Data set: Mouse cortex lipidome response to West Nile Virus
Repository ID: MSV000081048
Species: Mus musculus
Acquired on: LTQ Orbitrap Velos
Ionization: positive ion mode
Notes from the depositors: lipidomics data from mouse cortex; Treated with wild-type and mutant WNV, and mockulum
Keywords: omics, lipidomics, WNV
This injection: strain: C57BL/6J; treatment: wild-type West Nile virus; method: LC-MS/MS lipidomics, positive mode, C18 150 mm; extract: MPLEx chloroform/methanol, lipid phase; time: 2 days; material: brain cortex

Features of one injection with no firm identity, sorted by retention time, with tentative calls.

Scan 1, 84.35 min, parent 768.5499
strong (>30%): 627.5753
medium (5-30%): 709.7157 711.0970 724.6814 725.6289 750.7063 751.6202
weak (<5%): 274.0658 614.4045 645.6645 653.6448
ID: Best ion formula, uncertain: C43H79NO8P+. This scan alone may not settle the call.

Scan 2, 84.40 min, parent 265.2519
strong (>30%): 265.2517 [C18H33O+ (precursor)]
medium (5-30%): 95.0856 [C7H11+] 97.1012 [C7H13+] 109.1011 [C8H13+] 111.0805 [C7H11O+] 111.1168 [C8H15+] 121.1012 [C9H13+] 135.1167 [C10H15+] 149.1325 [C11H17+] 222.9765 223.9778 224.9785 247.2420 [C18H31+ (loss of H2O)]
weak (<5%): 97.0649 [C6H9O+] 123.1168 [C9H15+] 125.0961 [C8H13O+] 151.1482 [C11H19+] 163.1482 [C12H19+]
ID: Composition C18H33O+; not identified further. Estimated probability 1.00.

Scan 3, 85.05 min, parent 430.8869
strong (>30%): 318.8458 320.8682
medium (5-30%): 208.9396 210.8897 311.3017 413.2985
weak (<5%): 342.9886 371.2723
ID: Reads as inorganic or metal-containing ion. Estimated probability 0.80.

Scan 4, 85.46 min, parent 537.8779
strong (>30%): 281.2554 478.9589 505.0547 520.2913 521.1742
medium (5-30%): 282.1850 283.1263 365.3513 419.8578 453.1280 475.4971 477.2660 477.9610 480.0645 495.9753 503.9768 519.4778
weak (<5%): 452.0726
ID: Reads as inorganic or metal-containing ion. This scan alone may not settle the call. Estimated probability 0.78.

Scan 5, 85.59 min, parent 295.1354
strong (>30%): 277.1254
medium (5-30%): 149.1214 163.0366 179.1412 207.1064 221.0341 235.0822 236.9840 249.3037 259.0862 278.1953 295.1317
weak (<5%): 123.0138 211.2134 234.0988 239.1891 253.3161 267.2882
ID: Losses from the precursor: H2O to 277.1254. Formula candidates: C16H23O3S+ (20% of fragment height).

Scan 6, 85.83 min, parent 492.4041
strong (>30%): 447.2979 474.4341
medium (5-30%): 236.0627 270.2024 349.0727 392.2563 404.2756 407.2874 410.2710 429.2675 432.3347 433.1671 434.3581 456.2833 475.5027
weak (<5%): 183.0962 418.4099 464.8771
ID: Best ion formula, uncertain: C30H54NO4+. This scan alone may not settle the call. Much of the strong signal is not assigned to this ion.

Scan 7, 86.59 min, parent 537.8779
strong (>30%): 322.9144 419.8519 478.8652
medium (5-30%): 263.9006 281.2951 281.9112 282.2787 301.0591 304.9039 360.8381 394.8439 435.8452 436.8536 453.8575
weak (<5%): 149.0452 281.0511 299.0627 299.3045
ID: Reads as inorganic or metal-containing ion. Estimated probability 0.80.

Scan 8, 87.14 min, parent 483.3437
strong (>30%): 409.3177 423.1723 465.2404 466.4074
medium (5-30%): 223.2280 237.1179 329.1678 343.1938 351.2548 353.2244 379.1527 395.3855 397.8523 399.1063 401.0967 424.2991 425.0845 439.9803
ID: Best ion formula, uncertain: C29H48NaO4+. This scan alone may not settle the call.

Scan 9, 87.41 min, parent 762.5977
strong (>30%): 183.9912 [C7H5O4P+•]
medium (5-30%): 185.0580 [C5H14O5P+] 577.5693 621.6014 663.6077 [C39H84O5P+ (loss of C3HNO3)] 744.8927 745.7700
weak (<5%): 378.3027 665.7228 676.8981 677.9554 702.4240 704.4243 719.6210
ID: A weak lead: PC 34:0, C42H84NO8P, [M+H]+. Estimated probability 0.69.

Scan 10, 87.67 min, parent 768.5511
strong (>30%): 627.5619
medium (5-30%): 465.4641 [C31H61O2+] 628.2565 709.5419 725.5247 750.4913 751.2847
weak (<5%): 411.2033 463.4345 467.3060 485.2825 697.5676 708.4862 711.0217 724.5942 743.8795
ID: Best ion formula, uncertain: C43H79NO8P+. Estimated probability 0.74.

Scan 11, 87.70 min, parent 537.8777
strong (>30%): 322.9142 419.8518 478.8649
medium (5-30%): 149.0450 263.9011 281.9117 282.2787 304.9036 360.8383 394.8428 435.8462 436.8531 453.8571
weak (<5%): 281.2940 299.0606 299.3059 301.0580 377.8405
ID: Reads as inorganic or metal-containing ion. Estimated probability 0.80.

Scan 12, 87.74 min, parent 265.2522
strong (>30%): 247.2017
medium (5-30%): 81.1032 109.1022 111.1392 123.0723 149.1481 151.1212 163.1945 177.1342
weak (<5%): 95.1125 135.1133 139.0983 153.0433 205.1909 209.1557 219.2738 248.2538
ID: Composition C18H33O+; not identified further. This scan alone may not settle the call. Much of the strong signal is not assigned to this ion.

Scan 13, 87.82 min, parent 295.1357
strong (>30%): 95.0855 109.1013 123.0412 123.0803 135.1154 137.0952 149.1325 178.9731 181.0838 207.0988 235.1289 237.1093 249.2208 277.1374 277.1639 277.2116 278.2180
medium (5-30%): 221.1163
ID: Fragments with one fitting formula: 149.1325 C11H17+, 123.0803 C8H11O+, 109.1013 C8H13+, 95.0855 C7H11+.

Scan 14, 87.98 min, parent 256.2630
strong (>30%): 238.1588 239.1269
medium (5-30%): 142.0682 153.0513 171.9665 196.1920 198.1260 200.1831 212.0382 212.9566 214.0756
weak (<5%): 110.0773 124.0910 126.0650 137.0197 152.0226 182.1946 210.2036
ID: Best ion formula, uncertain: C16H34NO+.

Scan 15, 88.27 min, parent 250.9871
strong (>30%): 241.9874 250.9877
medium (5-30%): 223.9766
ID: Reads as inorganic or metal-containing ion. Estimated probability 0.80.

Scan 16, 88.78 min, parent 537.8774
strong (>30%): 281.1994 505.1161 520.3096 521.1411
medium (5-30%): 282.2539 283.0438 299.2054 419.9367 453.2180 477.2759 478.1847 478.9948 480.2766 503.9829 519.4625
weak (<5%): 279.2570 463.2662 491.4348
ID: Reads as inorganic or metal-containing ion. This scan alone may not settle the call. Estimated probability 0.78.

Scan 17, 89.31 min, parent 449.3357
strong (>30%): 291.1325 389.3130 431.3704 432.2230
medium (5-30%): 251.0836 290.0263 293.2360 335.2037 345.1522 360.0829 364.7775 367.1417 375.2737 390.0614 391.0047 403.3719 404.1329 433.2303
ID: Composition C26H45N2O4+; not identified further. This scan alone may not settle the call.

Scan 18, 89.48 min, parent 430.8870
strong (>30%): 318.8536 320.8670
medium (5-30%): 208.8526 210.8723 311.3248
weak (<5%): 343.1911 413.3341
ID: Reads as inorganic or metal-containing ion. This scan alone may not settle the call. Estimated probability 0.78.

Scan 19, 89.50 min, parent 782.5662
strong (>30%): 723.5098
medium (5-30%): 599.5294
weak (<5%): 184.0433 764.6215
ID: Composition C42H82NNaO8P+; not identified further. This scan alone may not settle the call. Much of the strong signal is not assigned to this ion.

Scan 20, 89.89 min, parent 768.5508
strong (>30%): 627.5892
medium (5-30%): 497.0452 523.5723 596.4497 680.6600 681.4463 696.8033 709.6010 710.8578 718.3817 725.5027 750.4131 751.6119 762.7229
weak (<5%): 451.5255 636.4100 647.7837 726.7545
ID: Best ion formula, uncertain: C43H79NO8P+.

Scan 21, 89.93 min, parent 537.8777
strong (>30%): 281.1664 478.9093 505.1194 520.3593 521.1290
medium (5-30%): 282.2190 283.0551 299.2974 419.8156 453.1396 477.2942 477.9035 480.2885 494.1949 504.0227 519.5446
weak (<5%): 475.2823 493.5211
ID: Reads as inorganic or metal-containing ion. This scan alone may not settle the call. Estimated probability 0.78.

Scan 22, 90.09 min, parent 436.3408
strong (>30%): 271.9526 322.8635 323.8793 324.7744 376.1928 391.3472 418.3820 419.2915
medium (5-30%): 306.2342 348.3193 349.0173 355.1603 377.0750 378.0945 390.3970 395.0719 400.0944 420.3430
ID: Best ion formula, uncertain: C26H46NO4+. Much of the strong signal is not assigned to this ion.
